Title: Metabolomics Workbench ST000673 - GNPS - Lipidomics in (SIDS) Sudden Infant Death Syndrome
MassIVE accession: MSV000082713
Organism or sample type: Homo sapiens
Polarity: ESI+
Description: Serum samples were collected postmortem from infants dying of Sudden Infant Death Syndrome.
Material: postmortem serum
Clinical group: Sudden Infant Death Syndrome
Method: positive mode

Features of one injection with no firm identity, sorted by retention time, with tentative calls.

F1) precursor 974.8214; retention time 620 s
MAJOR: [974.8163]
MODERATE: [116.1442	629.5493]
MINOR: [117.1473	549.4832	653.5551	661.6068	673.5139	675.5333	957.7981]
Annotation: Tentative composition C63H108NO6+. Confidence 0.79.
Fragment ions: 629.5493 C41H73O4+ | 675.5333 C45H71O4+ | 957.7981 C63H105O6+ | 974.8163 precursor

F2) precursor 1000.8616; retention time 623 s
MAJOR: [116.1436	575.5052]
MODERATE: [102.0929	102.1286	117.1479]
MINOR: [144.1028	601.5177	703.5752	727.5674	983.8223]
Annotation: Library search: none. No confident formula. Fragments with one fitting formula: 144.1028 C7H14NO2+, 116.1436 C7H18N+, 102.1286 C6H16N+.

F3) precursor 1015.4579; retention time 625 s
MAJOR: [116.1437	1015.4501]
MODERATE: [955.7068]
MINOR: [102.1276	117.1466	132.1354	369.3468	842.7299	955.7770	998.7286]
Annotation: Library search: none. No confident formula. Fragments with one fitting formula: 116.1437 C7H18N+, 102.1276 C6H16N+.
